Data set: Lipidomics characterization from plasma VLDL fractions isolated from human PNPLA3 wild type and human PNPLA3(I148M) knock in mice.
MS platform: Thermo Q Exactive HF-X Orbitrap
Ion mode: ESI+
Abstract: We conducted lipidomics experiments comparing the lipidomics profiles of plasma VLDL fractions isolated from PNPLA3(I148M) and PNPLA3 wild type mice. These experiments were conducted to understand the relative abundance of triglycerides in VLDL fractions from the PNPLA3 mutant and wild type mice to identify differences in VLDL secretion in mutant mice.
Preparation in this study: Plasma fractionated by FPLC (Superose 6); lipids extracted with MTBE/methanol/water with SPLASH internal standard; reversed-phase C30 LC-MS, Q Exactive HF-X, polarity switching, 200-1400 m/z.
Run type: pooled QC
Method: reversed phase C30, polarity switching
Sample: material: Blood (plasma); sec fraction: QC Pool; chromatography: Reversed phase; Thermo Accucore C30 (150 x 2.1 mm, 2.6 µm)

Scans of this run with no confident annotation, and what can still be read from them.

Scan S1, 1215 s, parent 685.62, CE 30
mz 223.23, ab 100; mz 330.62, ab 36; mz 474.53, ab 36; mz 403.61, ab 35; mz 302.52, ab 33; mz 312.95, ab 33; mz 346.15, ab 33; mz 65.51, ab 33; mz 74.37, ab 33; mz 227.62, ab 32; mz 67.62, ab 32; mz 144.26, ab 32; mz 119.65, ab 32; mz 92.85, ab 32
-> Best ion formula, uncertain: C44H81N2O3+. This scan alone may not settle the call.

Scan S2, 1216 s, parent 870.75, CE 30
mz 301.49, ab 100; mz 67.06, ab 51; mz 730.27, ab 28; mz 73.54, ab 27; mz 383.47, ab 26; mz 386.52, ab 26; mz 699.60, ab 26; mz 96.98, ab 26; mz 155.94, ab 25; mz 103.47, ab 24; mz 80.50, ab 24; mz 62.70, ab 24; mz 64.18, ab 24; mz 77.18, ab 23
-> Ion formula C53H101NNaO6+; adduct and structure open. This ion alone may not settle the call.

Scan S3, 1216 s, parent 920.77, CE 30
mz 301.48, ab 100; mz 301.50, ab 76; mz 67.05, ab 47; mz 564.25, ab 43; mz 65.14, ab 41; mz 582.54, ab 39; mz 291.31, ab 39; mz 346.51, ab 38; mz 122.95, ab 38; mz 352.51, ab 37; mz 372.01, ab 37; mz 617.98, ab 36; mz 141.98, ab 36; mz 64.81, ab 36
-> Best ion formula, uncertain: C57H103NNaO6+. This ion alone may not settle the call.

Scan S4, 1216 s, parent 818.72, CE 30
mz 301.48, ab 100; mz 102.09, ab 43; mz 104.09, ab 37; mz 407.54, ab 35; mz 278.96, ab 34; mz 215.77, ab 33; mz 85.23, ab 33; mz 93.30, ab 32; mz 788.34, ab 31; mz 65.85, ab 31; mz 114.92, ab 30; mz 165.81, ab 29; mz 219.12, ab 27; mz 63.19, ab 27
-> Ion formula C49H97NNaO6+; adduct and structure open. This ion alone may not settle the call.

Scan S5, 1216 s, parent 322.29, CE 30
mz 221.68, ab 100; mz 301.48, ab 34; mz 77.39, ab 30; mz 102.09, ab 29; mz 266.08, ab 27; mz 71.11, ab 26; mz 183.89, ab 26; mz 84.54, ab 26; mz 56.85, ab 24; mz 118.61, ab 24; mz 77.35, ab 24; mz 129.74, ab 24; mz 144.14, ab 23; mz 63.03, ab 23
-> Ion formula C17H40NO4+; adduct and structure open. This ion alone may not settle the call.

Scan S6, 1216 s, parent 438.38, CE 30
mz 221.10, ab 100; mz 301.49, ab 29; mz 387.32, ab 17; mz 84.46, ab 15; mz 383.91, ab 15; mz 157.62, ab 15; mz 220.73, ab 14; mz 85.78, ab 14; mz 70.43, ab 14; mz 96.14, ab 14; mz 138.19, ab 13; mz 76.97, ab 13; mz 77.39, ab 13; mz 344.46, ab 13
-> Ion formula C23H52NO6+; adduct and structure open. This scan alone may not settle the call.

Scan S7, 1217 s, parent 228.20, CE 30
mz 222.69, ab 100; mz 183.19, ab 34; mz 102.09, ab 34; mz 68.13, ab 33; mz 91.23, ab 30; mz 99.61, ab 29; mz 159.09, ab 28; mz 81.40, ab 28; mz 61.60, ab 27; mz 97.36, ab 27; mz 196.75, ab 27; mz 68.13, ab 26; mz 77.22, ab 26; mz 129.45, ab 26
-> Ion formula C13H26NO2+; adduct and structure open. This scan alone may not settle the call.

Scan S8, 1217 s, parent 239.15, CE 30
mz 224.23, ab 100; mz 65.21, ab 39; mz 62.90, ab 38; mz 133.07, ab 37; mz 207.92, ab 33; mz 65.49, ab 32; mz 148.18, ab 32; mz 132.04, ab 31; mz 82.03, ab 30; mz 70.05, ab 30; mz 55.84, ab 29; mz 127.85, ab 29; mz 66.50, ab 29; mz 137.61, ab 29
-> Ion formula C10H23O6+; adduct and structure open. This scan alone may not settle the call. The spectrum may be mixed.

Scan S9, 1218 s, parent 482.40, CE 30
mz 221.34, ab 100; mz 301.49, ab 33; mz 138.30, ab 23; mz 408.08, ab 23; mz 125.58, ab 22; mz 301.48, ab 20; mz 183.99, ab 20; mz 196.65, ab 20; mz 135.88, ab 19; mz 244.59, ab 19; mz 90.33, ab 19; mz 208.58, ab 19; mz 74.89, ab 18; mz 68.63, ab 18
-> Best ion formula, uncertain: C25H56NO7+. This spectrum alone may not be enough to confirm it.

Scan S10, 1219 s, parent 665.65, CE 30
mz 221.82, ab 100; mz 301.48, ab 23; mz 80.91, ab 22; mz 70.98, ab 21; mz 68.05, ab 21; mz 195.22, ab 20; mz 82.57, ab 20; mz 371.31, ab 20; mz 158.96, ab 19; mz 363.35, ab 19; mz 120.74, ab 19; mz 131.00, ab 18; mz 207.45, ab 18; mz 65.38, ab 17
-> Best ion formula, uncertain: C42H85N2O3+. This scan alone may not settle the call.

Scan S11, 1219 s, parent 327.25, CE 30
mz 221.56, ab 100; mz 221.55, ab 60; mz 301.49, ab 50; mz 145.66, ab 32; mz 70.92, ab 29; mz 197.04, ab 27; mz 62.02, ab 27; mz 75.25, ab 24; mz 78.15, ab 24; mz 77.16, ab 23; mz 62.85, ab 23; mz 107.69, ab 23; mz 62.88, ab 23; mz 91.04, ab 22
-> Ion formula C17H36NaO4+; adduct and structure open. This ion alone may not settle the call.

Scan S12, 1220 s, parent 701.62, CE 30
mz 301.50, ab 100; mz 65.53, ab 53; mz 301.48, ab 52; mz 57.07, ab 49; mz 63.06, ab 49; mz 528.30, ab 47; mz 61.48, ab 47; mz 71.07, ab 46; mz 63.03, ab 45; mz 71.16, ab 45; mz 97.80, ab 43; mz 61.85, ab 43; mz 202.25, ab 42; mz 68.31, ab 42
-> Best ion formula, uncertain: C42H82N2NaO4+. This ion alone may not settle the call.

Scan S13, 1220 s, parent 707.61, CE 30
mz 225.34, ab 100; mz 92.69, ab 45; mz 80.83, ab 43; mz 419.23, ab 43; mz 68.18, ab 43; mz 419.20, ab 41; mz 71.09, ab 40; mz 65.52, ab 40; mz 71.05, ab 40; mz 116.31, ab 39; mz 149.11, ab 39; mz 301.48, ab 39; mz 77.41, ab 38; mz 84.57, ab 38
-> Best ion formula, uncertain: C44H80N2NaO3+. This ion alone may not settle the call.

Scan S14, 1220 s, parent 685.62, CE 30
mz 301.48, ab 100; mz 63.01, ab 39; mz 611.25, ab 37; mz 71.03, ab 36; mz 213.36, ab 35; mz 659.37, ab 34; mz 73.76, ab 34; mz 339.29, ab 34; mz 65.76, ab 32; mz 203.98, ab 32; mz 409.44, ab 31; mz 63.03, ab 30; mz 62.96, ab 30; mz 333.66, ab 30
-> Best ion formula, uncertain: C44H81N2O3+. This scan alone may not settle the call.

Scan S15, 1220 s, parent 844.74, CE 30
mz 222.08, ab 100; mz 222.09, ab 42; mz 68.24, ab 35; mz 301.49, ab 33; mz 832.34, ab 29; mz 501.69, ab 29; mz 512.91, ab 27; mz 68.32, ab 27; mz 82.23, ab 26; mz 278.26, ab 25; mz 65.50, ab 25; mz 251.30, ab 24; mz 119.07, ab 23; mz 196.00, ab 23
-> Ion formula C51H99NNaO6+; adduct and structure open. This ion alone may not settle the call.

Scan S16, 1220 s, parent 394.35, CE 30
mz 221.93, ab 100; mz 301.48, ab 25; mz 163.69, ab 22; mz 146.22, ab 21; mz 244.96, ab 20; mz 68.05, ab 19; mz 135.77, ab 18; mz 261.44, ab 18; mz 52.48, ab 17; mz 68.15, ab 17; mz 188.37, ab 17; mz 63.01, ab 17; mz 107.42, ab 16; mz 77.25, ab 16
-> Ion formula C21H48NO5+; adduct and structure open. This scan alone may not settle the call.

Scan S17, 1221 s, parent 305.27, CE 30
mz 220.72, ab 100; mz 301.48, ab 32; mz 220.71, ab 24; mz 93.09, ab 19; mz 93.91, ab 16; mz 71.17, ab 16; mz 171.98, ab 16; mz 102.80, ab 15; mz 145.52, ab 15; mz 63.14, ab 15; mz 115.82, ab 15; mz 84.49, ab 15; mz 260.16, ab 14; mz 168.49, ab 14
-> Ion formula C17H37O4+; adduct and structure open. This scan alone may not settle the call.

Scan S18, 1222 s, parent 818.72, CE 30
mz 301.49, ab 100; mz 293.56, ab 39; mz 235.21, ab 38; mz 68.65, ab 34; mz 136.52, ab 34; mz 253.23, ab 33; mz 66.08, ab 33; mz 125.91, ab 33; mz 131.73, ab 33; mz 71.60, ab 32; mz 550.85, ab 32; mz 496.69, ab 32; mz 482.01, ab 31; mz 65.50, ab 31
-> Ion formula C49H97NNaO6+; adduct and structure open. This ion alone may not settle the call.

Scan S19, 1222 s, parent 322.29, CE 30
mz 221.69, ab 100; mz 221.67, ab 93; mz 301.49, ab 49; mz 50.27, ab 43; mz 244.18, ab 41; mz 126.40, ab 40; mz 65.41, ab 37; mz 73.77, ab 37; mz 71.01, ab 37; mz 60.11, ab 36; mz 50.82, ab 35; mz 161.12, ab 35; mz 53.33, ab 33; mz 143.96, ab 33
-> Ion formula C17H40NO4+; adduct and structure open. This ion alone may not settle the call.

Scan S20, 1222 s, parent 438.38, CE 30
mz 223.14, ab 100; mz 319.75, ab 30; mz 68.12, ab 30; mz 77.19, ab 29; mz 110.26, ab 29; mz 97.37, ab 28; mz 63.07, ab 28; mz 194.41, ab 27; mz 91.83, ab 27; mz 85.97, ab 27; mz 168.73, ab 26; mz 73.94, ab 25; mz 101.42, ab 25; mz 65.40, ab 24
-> Ion formula C23H52NO6+; adduct and structure open. This scan alone may not settle the call.

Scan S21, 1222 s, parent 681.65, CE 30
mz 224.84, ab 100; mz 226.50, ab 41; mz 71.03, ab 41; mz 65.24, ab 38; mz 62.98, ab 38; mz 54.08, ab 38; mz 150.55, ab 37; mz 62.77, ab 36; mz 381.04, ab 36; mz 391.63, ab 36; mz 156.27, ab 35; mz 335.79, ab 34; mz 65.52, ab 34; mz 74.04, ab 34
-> Ion formula C42H85N2O4+; adduct and structure open. This scan alone may not settle the call.

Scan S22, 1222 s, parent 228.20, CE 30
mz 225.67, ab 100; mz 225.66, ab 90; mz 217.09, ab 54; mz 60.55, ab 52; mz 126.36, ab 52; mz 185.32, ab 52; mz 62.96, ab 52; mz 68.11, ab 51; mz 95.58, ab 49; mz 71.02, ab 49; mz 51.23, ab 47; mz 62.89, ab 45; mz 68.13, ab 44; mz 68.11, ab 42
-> Ion formula C13H26NO2+; adduct and structure open. This scan alone may not settle the call.

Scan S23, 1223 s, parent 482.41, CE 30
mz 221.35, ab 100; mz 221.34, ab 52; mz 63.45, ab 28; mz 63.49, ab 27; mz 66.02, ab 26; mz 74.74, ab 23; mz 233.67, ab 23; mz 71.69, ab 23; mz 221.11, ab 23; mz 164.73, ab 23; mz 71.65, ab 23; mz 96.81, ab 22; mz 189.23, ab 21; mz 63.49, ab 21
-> Ion formula C25H56NO7+; adduct and structure open. This scan alone may not settle the call.

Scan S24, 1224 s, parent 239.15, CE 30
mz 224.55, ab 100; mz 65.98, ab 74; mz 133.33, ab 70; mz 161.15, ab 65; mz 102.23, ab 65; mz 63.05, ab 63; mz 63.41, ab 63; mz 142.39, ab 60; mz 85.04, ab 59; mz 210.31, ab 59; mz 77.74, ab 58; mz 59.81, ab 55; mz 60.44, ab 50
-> Ion formula C10H23O6+; adduct and structure open. This scan alone may not settle the call. The spectrum may be mixed.

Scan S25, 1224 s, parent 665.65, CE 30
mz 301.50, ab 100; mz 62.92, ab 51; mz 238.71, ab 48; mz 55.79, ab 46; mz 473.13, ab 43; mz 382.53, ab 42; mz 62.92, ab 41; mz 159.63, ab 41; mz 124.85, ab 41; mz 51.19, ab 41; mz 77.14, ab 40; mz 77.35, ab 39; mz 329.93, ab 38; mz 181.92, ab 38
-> Best ion formula, uncertain: C42H85N2O3+. This scan alone may not settle the call.

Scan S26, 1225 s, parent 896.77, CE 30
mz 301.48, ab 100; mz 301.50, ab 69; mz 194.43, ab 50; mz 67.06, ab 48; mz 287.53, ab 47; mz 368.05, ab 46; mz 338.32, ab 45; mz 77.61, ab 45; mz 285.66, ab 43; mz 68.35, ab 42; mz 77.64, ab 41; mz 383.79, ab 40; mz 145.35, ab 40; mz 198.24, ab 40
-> Best ion formula, uncertain: C55H103NNaO6+. This ion alone may not settle the call.

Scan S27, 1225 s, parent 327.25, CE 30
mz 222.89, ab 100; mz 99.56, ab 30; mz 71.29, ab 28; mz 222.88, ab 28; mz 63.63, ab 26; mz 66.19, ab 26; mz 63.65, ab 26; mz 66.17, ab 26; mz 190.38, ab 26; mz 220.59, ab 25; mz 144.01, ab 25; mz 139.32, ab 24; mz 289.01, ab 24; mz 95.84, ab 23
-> Best ion formula, uncertain: C17H36NaO4+. This ion alone may not settle the call.

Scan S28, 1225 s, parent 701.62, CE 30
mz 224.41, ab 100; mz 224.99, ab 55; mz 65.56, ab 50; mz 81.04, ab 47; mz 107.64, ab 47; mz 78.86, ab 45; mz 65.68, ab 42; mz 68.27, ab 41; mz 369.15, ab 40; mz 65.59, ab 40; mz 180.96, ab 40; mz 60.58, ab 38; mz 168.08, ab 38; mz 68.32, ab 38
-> Ion formula C42H82N2NaO4+; adduct and structure open. This ion alone may not settle the call.

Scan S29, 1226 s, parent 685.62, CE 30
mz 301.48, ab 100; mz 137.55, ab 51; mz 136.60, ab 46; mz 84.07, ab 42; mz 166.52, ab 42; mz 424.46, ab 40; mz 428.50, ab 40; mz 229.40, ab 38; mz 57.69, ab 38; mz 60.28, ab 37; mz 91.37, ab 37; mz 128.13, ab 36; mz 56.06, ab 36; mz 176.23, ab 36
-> Best ion formula, uncertain: C44H81N2O3+. This scan alone may not settle the call.
